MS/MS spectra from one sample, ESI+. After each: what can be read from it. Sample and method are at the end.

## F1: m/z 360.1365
130.080 48
131.936 45
167.061 155 C11H7N2+
169.031 49
169.067 65
182.061 33 C12H8NO+
185.024 49
185.060 104 C12H9O2+
185.077 162
195.041 37
198.091 21 C13H12NO+
213.073 124
223.075 92 C15H11O2+
293.352 50
296.109 58
301.125 51
314.131 246 C20H16N3O+ (CH2O2 lost)
315.121 13
354.056 48
360.138 999 precursor
Call: Tentatively O=C(NC(Cc1ccccc1)C(=O)O)c1nccc2c1[nH]c1ccccc12 (C21H17N3O3, [M+H]+). Likely class: Carboxylic acids and derivatives. A better scan would help confirm this. Confidence 0.65. RT 5.3 min.
Ranked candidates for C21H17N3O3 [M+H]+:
- O=C(NC(Cc1ccccc1)C(=O)O)c1nccc2c1[nH]c1ccccc12 0.65
- O=C(NC(Cc1ccccc1)C(=O)O)c1cc2c(cn1)[nH]c1ccccc12 0.05
- not listed 0.30

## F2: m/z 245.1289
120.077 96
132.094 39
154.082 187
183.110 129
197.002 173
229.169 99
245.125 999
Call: Best ion formula, uncertain: C14H17N2O2+. A better scan would help confirm this. RT 5.3 min.

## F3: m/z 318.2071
119.050 84 C8H7O+
120.074 156
121.087 71 C5H13O3+
149.064 79
164.931 61
166.087 999 C9H12NO2+
167.079 77
168.079 66 C12H10N+
235.066 99
241.147 79
263.247 101
271.262 77
272.192 81
273.151 22
281.257 62
312.188 82
318.209 130 precursor
Call: Composition C19H28NO3+; not identified further. Likely class: Carboxylic acids and derivatives. A better scan would help confirm this. Confidence 0.97. RT 5.4 min.

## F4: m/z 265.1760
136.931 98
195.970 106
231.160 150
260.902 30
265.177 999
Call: Best ion formula, uncertain: C14H26NaO3+. This ion alone may not settle the call. RT 5.5 min.

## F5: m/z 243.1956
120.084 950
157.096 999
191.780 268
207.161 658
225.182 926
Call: Best ion formula, uncertain: C14H27O3+. A better scan would help confirm this. RT 5.5 min.

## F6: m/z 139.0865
92.048 185 C6H6N+ (CH5NO lost)
109.075 191 C6H9N2+ (CH2O lost)
120.038 126
121.075 682 C7H9N2+ (H2O lost)
139.088 999 precursor
Call: Best ion formula, uncertain: C7H11N2O+. Confidence 0.82. RT 5.5 min.

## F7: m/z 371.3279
95.083 9
109.105 42
113.073 102
114.055 22 C5H8NO2+
115.085 359 C5H11N2O+
116.076 76
116.096 22
159.076 396 C6H11N2O3+
161.096 21 C11H13O+
170.085 35
211.174 24
211.207 58 C14H27O+
228.230 29 C14H30NO+
239.207 29
256.201 35
263.312 11
279.272 34
324.211 22
335.299 15
336.300 15
353.268 44
353.319 247 C21H41N2O2+ (H2O lost)
354.295 29
355.306 34
369.268 79
371.327 999 precursor
Call: Best ion formula, uncertain: C21H43N2O3+. A better scan would help confirm this. Confidence 0.75. RT 5.5 min.

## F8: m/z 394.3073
110.044 87
110.072 199 C5H8N3+
111.071 32
112.074 13
156.079 190 C11H10N+
157.054 21
157.076 78 C10H9N2+
197.123 30
210.127 41 C15H16N+
215.139 31 C10H19N2O3+
292.139 26
293.113 16
302.183 22
303.975 20
312.069 20
315.218 34
347.184 23
359.258 30
376.287 24
394.306 999 precursor
Call: Best ion formula, uncertain: C22H40N3O3+. A better scan would help confirm this. Confidence 0.86. RT 5.6 min.
Ranked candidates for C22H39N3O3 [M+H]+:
- C16:0 N-Acyl Histidine, CCCCCCCCCCCCCCCC(=O)NC(Cc1cnc[nH]1)C(=O)O 0.11
- not listed 0.89

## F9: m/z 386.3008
97.095 83
113.071 138 C5H9N2O+
130.050 67 C5H8NO3+
142.959 78
159.027 80
159.077 664 C6H11N2O3+
176.099 78
211.209 119
226.868 135
248.113 65
251.085 50
266.129 88
291.120 97
316.165 70
323.268 89 C19H35N2O2+ (CH5NO2 lost)
326.276 60 C18H36N3O2+ (C2H4O2 lost)
355.175 65
368.242 31
368.955 67
369.208 68
369.274 999 C20H37N2O4+ (NH3 lost)
369.396 28
370.213 75
370.287 328
370.441 34
371.291 57
378.257 54
381.994 63
Call: Ion C20H40N3O4+, likely [M+H]+ of C20H39N3O4; structure open. Likely class: Carboxylic acids and derivatives. Confidence 0.80. RT 5.6 min.

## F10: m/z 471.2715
98.984 109 H4O4P+
114.051 112
155.012 138
163.015 187 C5H8O4P+
189.117 115
200.140 144
210.210 164
229.120 109
230.154 161
251.088 98 C13H15O5+
258.819 104
261.177 130
274.155 124
299.256 999 C18H35O3+
299.296 144 C19H39O2+
300.259 144
300.292 170
301.258 124
315.100 138
328.224 150
379.200 46
379.213 66
398.096 190
409.150 63
418.112 124
435.252 265 C21H40O7P+ (2 H2O lost)
436.203 141
468.284 95
Call: Probably LPG 15:0, C21H43O9P, as [M+H]+. Confidence 0.74. RT 5.6 min.

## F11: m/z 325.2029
175.077 93 C11H11O2+
185.170 36
187.925 120
209.084 88
209.118 757 C12H17O3+
213.164 99 C16H21+
223.118 131
229.107 106 C11H17O5+ (C7H12 lost)
237.113 999 C13H17O4+ (C5H12O lost)
238.118 115
239.119 104
244.121 226
254.042 75
269.040 63
269.074 122
269.137 323 C14H21O5+ (C4H8 lost)
270.012 47
270.077 176
270.144 59
271.138 221
293.101 43
293.174 353 C17H25O4+ (CH4O lost)
294.073 75
303.069 86
309.149 93
Call: Ion C18H29O5+, likely [M+H]+ of C18H28O5; structure open. A better scan would help confirm this. Confidence 0.75. RT 5.6 min.

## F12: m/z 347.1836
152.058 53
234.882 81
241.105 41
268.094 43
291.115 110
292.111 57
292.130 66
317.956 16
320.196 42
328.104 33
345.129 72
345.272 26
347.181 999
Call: Best ion formula, uncertain: C18H28NaO5+. This ion alone may not settle the call. RT 5.6 min.

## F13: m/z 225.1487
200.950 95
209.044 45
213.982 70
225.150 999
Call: Best ion formula, uncertain: C13H21O3+. A better scan would help confirm this. RT 5.7 min.

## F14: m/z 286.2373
82.074 122
86.098 423 C5H12N+
95.085 61 C7H11+
110.075 88
132.008 119
132.102 999 C6H14NO2+
133.105 83
134.109 112
152.974 113
155.144 151 C10H19O+
223.123 90
235.122 51
240.227 335
241.231 75
267.261 68
268.128 42
268.227 112 C16H30NO2+ (H2O lost)
284.282 52
286.240 632 precursor
Call: Ion C16H32NO3+, likely [M+H]+ of C16H31NO3; structure open. A better scan would help confirm this. Confidence 0.91. RT 5.7 min.
Ranked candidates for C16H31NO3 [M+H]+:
- 2-(decanoylamino)hexanoic acid, CCCCCCCCCC(=O)NC(CCCC)C(=O)O 0.23
- Leu-C10:0, CCCCCCCCCC(=O)NC(CC(C)C)C(=O)O 0.10
- 2-(decanoylamino)-3-methylpentanoic acid, CCCCCCCCCC(=O)NC(C(=O)O)C(C)CC (in silico) 0.03
- not listed 0.64

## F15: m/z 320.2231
103.039 39
103.052 66
120.081 266 C8H10N+ phenylalanine immonium
121.081 25
157.086 49 C8H13O3+
166.085 999 C9H12NO2+ (piece *NC(Cc1ccccc1)C(=O)O)
167.086 93
235.086 29
261.034 45
263.918 34
274.213 46 C18H28NO+ (CH2O2 lost)
277.096 28
277.298 46
301.076 34
303.203 29
317.101 44
318.149 35
320.223 364 precursor
Call: [M+H]+ of C19H29NO3, probably Phe-C10:0, CCCCCCCCCC(=O)NC(Cc1ccccc1)C(=O)O. Likely class: Carboxylic acids and derivatives. Confidence 0.75. RT 5.7 min.
Ranked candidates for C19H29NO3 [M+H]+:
- Phe-C10:0, CCCCCCCCCC(=O)NC(Cc1ccccc1)C(=O)O 0.75
- not listed 0.25

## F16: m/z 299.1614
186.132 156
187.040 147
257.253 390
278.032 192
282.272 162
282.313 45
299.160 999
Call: Composition C17H24NaO3+; not identified further. This ion alone may not settle the call. RT 5.7 min.

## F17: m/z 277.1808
115.075 112 C6H11O2+
120.053 28
135.994 58
137.058 66 C8H9O2+
164.085 41
165.052 226
166.064 92
175.112 57 C12H15O+
193.124 50 C12H17O2+ (C5H8O lost)
215.088 32
221.117 999 C13H17O3+ (C4H8 lost)
222.088 44
222.129 73
233.135 76
235.124 65
246.103 66
275.188 44
277.179 939 precursor
Call: Best ion formula, uncertain: C17H25O3+. A better scan would help confirm this. Confidence 0.81. RT 5.7 min.

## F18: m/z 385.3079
95.081 110
111.120 78
112.047 72
112.077 538 C6H10NO+
116.071 60 C5H10NO2+
117.073 50
159.068 352
175.108 999 C7H15N2O3+
191.098 63
263.094 87
275.039 87
289.142 77
321.077 71
325.287 113 C19H37N2O2+ (C2H4O2 lost)
326.294 62
339.294 62
340.405 32
344.968 53
365.269 31
367.305 97
368.315 62
368.335 69
369.286 90
383.262 57
383.294 99
385.303 246 precursor
Call: Best ion formula, uncertain: C21H41N2O4+. A better scan would help confirm this. Confidence 0.78. RT 5.8 min.

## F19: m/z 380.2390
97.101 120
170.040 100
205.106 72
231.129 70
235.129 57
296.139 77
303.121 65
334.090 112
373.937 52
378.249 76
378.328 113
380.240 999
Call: Composition C19H35NNaO5+; not identified further. This ion alone may not settle the call. RT 5.9 min.

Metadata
Sample origin: Staphylococcus epidermidis
Acquired on: maXis
Medium: Tryptic Soy Broth
Setting: healthy human skin isolate
Extract: methanol
Material: bacterial culture supernatant extract
Project: Staphylococcus healthy skin isolates
